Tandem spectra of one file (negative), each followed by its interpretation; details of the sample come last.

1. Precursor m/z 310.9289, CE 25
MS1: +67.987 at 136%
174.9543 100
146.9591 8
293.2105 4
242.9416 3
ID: Likely inorganic or metal-containing ion. Eluted at 13.9 min.

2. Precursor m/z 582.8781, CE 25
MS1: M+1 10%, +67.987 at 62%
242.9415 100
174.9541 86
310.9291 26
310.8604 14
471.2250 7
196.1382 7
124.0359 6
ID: Likely inorganic or metal-containing ion. Eluted at 13.9 min.

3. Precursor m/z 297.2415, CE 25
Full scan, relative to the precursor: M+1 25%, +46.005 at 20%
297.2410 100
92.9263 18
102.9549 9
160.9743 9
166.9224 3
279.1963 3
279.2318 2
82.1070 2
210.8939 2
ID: Likely inorganic or metal-containing ion. Eluted at 13.9 min.

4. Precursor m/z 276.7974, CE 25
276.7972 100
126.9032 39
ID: Likely inorganic or metal-containing ion. This scan alone may not settle the call. Eluted at 14.0 min.

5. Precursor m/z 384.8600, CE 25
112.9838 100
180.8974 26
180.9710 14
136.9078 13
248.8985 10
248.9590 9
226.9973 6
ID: Likely inorganic or metal-containing ion. The spectrum may be mixed. Eluted at 14.0 min.

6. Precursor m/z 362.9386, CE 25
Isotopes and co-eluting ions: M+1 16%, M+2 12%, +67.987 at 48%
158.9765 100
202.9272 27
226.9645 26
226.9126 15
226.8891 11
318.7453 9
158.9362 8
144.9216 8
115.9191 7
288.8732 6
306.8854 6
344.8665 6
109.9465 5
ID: Likely inorganic or metal-containing ion. Eluted at 14.0 min.

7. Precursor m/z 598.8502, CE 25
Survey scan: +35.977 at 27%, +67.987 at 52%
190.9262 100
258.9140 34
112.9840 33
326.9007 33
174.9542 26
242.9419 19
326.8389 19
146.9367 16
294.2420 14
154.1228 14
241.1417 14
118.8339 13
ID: Likely inorganic or metal-containing ion. Eluted at 14.0 min.

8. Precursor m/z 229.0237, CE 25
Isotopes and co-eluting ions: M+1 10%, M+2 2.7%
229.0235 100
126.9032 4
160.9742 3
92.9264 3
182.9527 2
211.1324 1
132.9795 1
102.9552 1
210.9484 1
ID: Likely inorganic or metal-containing ion. Eluted at 14.0 min.

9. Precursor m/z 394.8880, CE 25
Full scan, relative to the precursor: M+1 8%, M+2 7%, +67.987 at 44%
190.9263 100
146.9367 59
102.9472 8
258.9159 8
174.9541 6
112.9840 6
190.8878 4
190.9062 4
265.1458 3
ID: Likely inorganic or metal-containing ion. Eluted at 14.0 min.

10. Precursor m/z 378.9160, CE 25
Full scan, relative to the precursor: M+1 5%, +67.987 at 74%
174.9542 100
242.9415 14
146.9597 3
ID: Likely inorganic or metal-containing ion. Eluted at 14.0 min.

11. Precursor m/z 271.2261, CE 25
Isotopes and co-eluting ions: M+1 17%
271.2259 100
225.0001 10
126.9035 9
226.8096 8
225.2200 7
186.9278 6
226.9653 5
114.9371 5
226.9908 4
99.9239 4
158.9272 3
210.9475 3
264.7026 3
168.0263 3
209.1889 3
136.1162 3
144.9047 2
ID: Tentative composition C16H31O3-. Eluted at 14.0 min.

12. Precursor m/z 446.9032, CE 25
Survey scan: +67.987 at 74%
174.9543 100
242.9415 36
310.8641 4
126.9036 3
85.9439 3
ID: Likely inorganic or metal-containing ion. Eluted at 14.0 min.

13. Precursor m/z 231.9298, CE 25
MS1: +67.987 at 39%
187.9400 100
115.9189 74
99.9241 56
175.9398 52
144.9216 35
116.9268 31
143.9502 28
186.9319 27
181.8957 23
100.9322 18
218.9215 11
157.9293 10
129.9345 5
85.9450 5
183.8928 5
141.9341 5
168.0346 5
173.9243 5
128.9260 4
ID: Likely inorganic or metal-containing ion. Eluted at 14.0 min.

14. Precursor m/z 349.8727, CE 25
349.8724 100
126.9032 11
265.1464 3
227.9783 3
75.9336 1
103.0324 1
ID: Likely inorganic or metal-containing ion. Eluted at 14.0 min.

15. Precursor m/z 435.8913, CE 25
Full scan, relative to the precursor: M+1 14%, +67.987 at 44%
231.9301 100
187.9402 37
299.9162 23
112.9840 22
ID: Likely inorganic or metal-containing ion. Eluted at 14.0 min.

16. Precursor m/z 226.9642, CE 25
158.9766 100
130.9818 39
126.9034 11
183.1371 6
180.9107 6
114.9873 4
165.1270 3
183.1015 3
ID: Likely inorganic or metal-containing ion. The spectrum may be mixed. Eluted at 14.1 min.

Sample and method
Source: Mus musculus
Mass spectrometer: Thermo Q Exactive Plus Orbitrap
Study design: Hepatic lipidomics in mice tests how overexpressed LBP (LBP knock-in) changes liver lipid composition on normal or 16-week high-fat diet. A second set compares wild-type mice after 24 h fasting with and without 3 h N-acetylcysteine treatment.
Treatment: high-fat diet
Method: negative mode, reversed phase C18
Material: liver
Genotype: LBP overexpression knock-in (LBP KI/KI)
Time: 16 weeks
Study: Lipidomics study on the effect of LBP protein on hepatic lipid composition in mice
